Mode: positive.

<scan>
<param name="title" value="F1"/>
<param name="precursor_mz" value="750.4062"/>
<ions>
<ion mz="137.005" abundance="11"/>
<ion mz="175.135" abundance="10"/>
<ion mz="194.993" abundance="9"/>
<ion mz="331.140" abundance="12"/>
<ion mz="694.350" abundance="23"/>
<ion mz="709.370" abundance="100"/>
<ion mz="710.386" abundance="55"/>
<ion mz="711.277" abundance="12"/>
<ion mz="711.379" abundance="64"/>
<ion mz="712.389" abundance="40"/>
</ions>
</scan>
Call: Formula candidates: C39H60NO13+ 0.10. Neutral losses: C4H8 to 694.350. It comes off at 541 s.

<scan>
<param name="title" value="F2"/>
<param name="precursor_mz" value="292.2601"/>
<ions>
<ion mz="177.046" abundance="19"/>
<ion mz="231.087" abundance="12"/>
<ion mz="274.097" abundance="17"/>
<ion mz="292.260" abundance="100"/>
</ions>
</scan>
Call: Tentative composition C17H35NNaO+. Another ion of the same compound would help confirm this. It comes off at 461 s.

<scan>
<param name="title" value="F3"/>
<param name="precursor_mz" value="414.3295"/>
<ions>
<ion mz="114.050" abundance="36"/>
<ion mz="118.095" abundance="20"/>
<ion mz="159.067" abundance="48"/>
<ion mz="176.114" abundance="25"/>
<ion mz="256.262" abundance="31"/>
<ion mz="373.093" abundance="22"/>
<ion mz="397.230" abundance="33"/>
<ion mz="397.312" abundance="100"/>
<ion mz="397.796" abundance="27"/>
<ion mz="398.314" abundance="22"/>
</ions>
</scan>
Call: The ion is C22H44N3O4+. This scan alone may not settle the call. Much of the strong signal is not assigned to this ion. It comes off at 371 s.

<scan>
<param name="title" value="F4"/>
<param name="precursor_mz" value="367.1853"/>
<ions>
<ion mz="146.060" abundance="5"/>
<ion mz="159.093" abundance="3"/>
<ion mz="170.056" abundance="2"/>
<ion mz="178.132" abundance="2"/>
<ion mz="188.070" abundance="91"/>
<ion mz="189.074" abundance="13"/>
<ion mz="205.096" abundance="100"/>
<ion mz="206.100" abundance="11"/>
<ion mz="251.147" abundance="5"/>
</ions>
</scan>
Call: Formula candidates: C18H27N2O6+ 0.26. It comes off at 58 s.

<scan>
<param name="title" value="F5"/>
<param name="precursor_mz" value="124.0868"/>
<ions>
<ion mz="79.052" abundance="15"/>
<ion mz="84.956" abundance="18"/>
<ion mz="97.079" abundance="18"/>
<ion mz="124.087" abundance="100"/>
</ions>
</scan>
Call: Tentative composition C6H10N3+. It comes off at 362 s.

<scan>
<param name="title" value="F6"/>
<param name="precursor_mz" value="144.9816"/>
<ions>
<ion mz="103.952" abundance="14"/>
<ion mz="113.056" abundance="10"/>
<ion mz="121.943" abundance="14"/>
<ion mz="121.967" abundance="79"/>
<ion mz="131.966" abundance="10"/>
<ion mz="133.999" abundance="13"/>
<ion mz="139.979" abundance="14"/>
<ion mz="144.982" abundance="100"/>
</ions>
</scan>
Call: Reads as chromium adduct ion (CrC2H7NO3+). This scan alone may not settle the call. It comes off at 353 s.

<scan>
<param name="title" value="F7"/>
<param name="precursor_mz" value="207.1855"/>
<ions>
<ion mz="151.094" abundance="19"/>
<ion mz="151.124" abundance="11" ion="C9H15N2+ loss of C4H8"/>
<ion mz="178.145" abundance="20"/>
<ion mz="207.186" abundance="100" ion="C13H23N2+ (precursor)"/>
</ions>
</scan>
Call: C13H23N2+; most likely C13H22N2 as [M+H]+. No structure assigned. It comes off at 320 s.

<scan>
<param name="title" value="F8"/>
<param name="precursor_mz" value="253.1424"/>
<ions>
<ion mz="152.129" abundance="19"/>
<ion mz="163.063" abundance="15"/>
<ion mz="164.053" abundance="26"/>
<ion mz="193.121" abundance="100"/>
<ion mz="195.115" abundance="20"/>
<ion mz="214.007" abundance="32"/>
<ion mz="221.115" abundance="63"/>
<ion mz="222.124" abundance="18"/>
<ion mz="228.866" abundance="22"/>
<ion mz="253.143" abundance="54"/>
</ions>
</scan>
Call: Neutral losses: CH4O to 221.115, C2H4O2 to 193.121. It comes off at 376 s.

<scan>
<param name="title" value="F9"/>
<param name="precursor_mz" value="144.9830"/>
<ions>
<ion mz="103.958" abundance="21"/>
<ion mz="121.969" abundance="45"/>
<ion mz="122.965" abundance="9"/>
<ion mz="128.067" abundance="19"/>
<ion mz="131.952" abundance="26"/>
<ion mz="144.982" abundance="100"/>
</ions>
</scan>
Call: Tentative composition C5H2N2NaS+. Much of the strong signal is not assigned to this ion. It comes off at 317 s.

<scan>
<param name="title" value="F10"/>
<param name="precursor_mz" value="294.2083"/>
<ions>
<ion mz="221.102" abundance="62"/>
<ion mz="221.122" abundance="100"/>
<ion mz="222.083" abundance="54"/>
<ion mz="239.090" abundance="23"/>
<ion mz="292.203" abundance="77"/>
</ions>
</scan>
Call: Tentative composition C17H28NO3+. This scan alone may not settle the call. It comes off at 361 s.

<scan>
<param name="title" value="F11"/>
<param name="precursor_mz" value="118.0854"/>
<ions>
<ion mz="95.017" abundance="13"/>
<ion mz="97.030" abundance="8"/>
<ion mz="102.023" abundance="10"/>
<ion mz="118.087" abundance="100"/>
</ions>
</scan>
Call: Tentative composition C5H12NO2+. It comes off at 323 s.

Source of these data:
Species: Staphylococcus epidermidis
Acquired on: maXis
Study design: Staphylococcus strains isolated from healthy human skin were cultured and their extracts analysed by LC-MS/MS. The data were used to find non-ribosomal peptides (e.g. lugdunin) by matching spectra to genomes. Some extracts were cleaned with a phospholipid removal kit and others were not.
Material: bacterial culture supernatant extract
Extract: methanol
Setting: healthy human skin isolate
Medium: Tryptic Soy Broth
Title: Staphylococcus healthy skin isolates
